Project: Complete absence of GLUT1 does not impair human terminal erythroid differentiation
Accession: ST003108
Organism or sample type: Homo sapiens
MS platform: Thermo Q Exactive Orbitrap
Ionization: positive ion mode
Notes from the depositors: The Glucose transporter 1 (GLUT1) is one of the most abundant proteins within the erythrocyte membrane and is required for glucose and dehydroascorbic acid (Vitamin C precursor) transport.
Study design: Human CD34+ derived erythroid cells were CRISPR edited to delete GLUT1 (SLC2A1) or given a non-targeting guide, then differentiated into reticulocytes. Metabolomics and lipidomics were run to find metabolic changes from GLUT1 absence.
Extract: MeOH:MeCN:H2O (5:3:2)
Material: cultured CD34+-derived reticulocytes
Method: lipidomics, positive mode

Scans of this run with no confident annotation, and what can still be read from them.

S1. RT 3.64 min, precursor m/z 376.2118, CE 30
135.0804 58 C9H11O+
161.0959 12 C11H13O+
173.0962 6 C12H13O+
191.1064 100 C12H15O2+ from *C(C)(C)c1ccc(OCC2CO2)cc1
209.1171 73 C12H17O3+ from *C(C)(C)c1ccc(OCC(O)CO)cc1
Which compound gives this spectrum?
Likely Bisphenol A (2,3-dihydroxypropyl) glycidyl ether, CC(C)(c1ccc(OCC(O)CO)cc1)c1ccc(OCC2CO2)cc1 (C21H26O5, [M+NH4]+). Class: Benzene and substituted derivatives. Confidence 0.88.
Ranked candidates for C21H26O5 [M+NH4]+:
88% Bisphenol A (2,3-dihydroxypropyl) glycidyl ether, CC(C)(c1ccc(OCC(O)CO)cc1)c1ccc(OCC2CO2)cc1
12% other

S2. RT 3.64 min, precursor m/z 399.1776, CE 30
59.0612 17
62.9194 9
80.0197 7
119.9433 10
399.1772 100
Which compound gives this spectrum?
Ion formula C21H28NaO6+; adduct and structure open. Another ion of the same compound would help confirm this.

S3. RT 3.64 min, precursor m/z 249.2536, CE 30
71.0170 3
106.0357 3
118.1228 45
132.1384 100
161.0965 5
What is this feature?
No formula scored well. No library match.

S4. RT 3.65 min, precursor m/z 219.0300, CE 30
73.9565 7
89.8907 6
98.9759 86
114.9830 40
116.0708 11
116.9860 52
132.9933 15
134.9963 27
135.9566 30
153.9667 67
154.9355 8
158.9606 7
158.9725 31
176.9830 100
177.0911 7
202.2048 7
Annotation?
Likely inorganic or metal-containing ion. Confidence 0.80. The spectrum may be mixed.

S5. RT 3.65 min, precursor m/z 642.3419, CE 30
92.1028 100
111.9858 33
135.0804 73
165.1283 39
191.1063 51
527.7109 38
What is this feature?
Ion formula probably C39H48NO7+. Some main peaks are unassigned, so the spectrum may be mixed.

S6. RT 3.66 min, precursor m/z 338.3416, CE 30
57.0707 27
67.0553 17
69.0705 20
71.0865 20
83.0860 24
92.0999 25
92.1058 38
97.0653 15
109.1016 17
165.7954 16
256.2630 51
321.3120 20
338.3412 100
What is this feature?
Ion formula probably C22H44NO+.

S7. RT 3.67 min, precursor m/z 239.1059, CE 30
57.0707 3 C4H9+
89.0602 24 C4H9O2+
92.1031 12
93.0704 4 C7H9+
102.1282 8 C6H16N+
109.1015 4 C8H13+
123.0804 4 C8H11O+
131.1178 12 C6H15N2O+
133.0859 10 C6H13O3+
193.0625 4
239.1059 100 C8H19N2O4S+ (precursor)
Annotation?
Ion formula probably C8H19N2O4S+. This spectrum alone may not be enough to confirm it. Confidence 0.74. The spectrum may be mixed.
Ranked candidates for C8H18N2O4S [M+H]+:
35% 4-(2-Hydroxyethyl)-1-piperazineethanesulfonic acid, O=S(=O)(O)CCN1CCN(CCO)CC1
65% other

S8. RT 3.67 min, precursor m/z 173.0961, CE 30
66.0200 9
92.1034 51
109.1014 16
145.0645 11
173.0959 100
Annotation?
Ion formula probably C12H13O+. A better scan would help confirm this. The spectrum may be mixed.
